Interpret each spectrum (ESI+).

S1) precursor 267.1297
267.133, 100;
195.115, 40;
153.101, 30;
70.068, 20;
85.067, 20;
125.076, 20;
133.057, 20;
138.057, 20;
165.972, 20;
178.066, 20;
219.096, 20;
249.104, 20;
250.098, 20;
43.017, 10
Fragments with one fitting formula: 43.017 C2H3O+. Elutes at 287 s.

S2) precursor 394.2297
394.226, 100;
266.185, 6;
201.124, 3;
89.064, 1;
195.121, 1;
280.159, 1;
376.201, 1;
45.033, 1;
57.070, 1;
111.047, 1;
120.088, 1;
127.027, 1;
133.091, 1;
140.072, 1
Fragments with one fitting formula: 57.070 C4H9+, 45.033 C2H5O+. Elutes at 289 s.

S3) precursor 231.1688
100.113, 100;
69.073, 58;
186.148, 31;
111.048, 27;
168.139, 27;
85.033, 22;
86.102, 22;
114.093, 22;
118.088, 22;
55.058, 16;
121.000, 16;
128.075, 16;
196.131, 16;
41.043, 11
Precursor loses CH3NO to 186.148. The spectrum may be mixed. Elutes at 289 s.

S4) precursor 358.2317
196.135, 100 <C11H18NO2+>;
210.149, 42 <C12H20NO2+>;
100.078, 39 <C5H10NO+>;
114.093, 33 <C6H12NO+>;
281.143, 30;
323.194, 18;
182.153, 14;
128.073, 13;
213.160, 12 <C11H21N2O2+>;
87.046, 11;
214.146, 9 <C11H20NO3+>;
86.062, 7 <C4H8NO+>;
168.139, 7 <C10H18NO+>;
227.177, 7 <C12H23N2O2+>
Ion formula probably C17H32N3O5+. Elutes at 289 s.

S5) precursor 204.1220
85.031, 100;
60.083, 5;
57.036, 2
Ion formula probably C9H18NO4+. This spectrum alone may not be enough to confirm it. Much of the strong signal is not assigned to this ion. Elutes at 285 s.

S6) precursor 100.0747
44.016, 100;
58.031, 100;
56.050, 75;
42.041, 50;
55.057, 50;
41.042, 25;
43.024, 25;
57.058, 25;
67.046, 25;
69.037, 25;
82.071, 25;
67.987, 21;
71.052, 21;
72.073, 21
Fragments with one fitting formula: 56.050 C3H6N+. Elutes at 286 s.

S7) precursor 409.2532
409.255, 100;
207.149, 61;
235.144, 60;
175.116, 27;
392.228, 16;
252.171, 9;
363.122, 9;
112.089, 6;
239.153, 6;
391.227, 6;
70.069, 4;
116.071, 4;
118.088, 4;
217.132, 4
Precursor loses NH3 to 392.228. Fragments with one fitting formula: 118.088 C5H12NO2+, 116.071 C5H10NO2+. Elutes at 288 s.

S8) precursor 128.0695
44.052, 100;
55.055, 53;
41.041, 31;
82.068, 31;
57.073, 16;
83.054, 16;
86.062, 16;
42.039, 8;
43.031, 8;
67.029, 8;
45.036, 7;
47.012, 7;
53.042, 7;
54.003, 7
Ion formula probably C6H10NO2+. Much of the strong signal is not assigned to this ion. Elutes at 286 s.

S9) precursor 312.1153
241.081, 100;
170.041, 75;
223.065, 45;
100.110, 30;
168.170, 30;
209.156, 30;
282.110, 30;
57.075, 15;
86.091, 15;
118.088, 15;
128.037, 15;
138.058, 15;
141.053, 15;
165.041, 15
Precursor loses CH2O to 282.110. Fragments with one fitting formula: 118.088 C5H12NO2+. Elutes at 286 s.

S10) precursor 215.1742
170.155, 100 <C10H20NO+ loss of CH3NO>;
71.089, 33;
88.114, 20 <C5H14N+>;
100.075, 18 <C5H10NO+>;
111.045, 14 <C6H7O2+>;
43.057, 10;
156.140, 6 <C9H18NO+ loss of C2H5NO>;
82.068, 6;
114.091, 5 <C6H12NO+>;
55.057, 3;
83.053, 3;
198.148, 3;
41.042, 2;
57.072, 2
Tentatively N'-pentylhexanediamide, CCCCCNC(=O)CCCCC(N)=O or a related isomer (C11H22N2O2, [M+H]+). Elutes at 289 s.
Structure candidates for C11H22N2O2 [M+H]+, most likely first: 43% N'-pentylhexanediamide, CCCCCNC(=O)CCCCC(N)=O; 57% something else

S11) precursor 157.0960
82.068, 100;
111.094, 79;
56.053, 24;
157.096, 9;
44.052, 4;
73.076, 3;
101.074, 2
Ion formula C7H13N2O2+; adduct and structure open. This ion alone may not settle the call. Much of the strong signal is not assigned to this ion. Elutes at 286 s.

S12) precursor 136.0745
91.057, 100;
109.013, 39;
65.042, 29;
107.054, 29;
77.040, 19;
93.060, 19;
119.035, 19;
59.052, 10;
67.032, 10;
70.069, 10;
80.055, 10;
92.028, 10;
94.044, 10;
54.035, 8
Ion formula C8H10NO+; adduct and structure open. Much of the strong signal is not assigned to this ion. Elutes at 284 s.

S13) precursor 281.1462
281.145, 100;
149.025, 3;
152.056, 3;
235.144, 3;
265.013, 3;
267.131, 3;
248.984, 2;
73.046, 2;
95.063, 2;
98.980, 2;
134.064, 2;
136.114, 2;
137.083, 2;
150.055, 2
Precursor loses CH2O2 to 235.144. Fragments with one fitting formula: 136.114 C9H14N+. Elutes at 289 s.

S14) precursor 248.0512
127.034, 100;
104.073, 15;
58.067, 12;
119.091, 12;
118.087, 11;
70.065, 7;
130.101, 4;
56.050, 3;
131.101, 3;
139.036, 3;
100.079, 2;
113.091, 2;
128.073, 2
Fragments with one fitting formula: 70.065 C4H8N+. Ranked ion formulas (unconfirmed): C8H14N3O2S2+ (score 0.21, explains 64%). Elutes at 285 s.

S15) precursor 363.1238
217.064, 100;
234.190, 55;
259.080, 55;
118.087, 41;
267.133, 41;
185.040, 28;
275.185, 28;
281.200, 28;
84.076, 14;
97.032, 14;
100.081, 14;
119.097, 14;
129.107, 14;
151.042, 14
Fragments with one fitting formula: 118.087 C5H12NO2+. Elutes at 288 s.

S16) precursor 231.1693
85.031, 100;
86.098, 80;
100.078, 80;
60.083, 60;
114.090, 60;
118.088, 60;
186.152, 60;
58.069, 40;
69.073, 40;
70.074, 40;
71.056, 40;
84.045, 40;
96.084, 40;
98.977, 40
Ion formula probably C11H23N2O3+. This spectrum alone may not be enough to confirm it. Much of the strong signal is not assigned to this ion. Elutes at 286 s.

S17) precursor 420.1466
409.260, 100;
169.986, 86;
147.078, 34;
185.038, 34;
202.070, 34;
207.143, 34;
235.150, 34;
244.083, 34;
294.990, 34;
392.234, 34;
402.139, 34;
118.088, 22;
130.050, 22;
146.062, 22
Precursor loses H2O to 402.139. Fragments with one fitting formula: 118.088 C5H12NO2+. Elutes at 289 s.

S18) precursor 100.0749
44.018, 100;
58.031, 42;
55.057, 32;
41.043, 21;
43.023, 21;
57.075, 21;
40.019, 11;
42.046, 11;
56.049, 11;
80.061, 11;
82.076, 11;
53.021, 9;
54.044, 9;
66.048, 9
Ion formula C5H10NO+; adduct and structure open. Possibly formed in the source. Much of the strong signal is not assigned to this ion. Elutes at 289 s.

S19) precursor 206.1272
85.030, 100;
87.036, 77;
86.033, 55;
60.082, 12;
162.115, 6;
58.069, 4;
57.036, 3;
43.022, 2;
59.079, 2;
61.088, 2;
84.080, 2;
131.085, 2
Fragments with one fitting formula: 60.082 C3H10N+. Elutes at 286 s.

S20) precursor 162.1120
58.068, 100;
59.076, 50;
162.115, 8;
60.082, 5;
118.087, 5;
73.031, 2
Ion formula probably C7H16NO3+. This spectrum alone may not be enough to confirm it. Much of the strong signal is not assigned to this ion. Elutes at 286 s.

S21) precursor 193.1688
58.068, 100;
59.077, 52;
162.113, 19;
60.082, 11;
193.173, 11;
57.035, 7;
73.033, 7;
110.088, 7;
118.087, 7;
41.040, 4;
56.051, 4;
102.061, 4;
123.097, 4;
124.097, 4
Ion formula probably C12H21N2+. Much of the strong signal is not assigned to this ion. Elutes at 286 s.

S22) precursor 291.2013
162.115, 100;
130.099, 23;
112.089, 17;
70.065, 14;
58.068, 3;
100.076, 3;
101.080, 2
Ranked ion formulas (unconfirmed): C12H27N4O4+ (score 0.60, explains 80%). If right, neutral C12H26N4O4, [M+H]+. Assuming C12H27N4O4+: main product ions: 162.115 C7H16NO3+, 130.099 C5H12N3O+, 112.089 C5H10N3+, 70.065 C4H8N+. Elutes at 287 s.

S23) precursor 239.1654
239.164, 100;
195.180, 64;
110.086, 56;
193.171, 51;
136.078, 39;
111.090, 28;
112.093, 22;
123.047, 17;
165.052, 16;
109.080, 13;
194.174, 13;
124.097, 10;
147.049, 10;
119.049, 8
Ion formula probably C13H21N2O2+. The selected precursor is its M+2 isotope peak. Elutes at 285 s.

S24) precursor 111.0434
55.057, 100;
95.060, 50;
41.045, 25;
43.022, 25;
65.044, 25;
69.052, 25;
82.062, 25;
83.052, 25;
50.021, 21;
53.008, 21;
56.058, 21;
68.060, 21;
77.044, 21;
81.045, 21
Ion formula probably C6H7O2+. Possibly formed in the source. Much of the strong signal is not assigned to this ion. Elutes at 285 s.

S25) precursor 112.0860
70.066, 100 <C4H8N+ loss of CH2N2>;
43.033, 16;
95.030, 16;
41.042, 8;
42.026, 8;
44.072, 7;
56.025, 7;
67.032, 7;
68.054, 7;
71.057, 7;
78.036, 7
Ion formula probably C5H10N3+. Elutes at 284 s.

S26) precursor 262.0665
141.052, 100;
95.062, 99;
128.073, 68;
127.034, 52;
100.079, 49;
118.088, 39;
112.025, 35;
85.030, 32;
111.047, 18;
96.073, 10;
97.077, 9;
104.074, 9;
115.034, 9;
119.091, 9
Fragments with one fitting formula: 95.062 C5H7N2+. Elutes at 285 s.

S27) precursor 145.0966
100.078, 100 <C5H10NO+ loss of CH3NO>;
57.072, 41;
86.063, 29;
44.014, 22 <CH2NO+>;
85.086, 22;
111.045, 16;
83.054, 10;
84.083, 9 <C5H10N+ loss of CH3NO2>;
55.055, 9 <C4H7+ loss of C2H6N2O2>;
43.021, 6;
41.043, 5;
70.066, 5 <C4H8N+ loss of C2H5NO2>;
58.068, 4;
60.085, 4
Tentatively Adipamide, NC(=O)CCCCC(N)=O or a related isomer (C6H12N2O2, [M+H]+). Elutes at 285 s.
Structure candidates for C6H12N2O2 [M+H]+, most likely first: 42% Adipamide, NC(=O)CCCCC(N)=O; 3% 6-hydroxyiminohexanamide, NC(=O)CCCCC=NO; 55% something else

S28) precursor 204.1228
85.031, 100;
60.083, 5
Ion formula probably C9H18NO4+. This spectrum alone may not be enough to confirm it. Much of the strong signal is not assigned to this ion. Elutes at 288 s.

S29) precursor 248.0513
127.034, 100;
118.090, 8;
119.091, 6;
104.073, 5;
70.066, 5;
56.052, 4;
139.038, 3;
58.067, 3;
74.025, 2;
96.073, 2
Ranked ion formulas (unconfirmed): C8H14N3O2S2+ (score 0.17, explains 58%). Elutes at 285 s.

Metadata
Species: Haliotis discus hannai
Mass spectrometer: ABI Sciex 5600 TripleTOF
Acclimation: 30 °C for 62 days
Method: positive ion mode, HILIC
Material: hepatopancreas
Treatment: 31 °C acute heat for 3 hours
This injection: heat exposure: group H exposure to 31°C for 3hours; chromatography: HILIC; Acquity UPLC BEH Amide (100 x 2.1mm, 1.7µm)
Project: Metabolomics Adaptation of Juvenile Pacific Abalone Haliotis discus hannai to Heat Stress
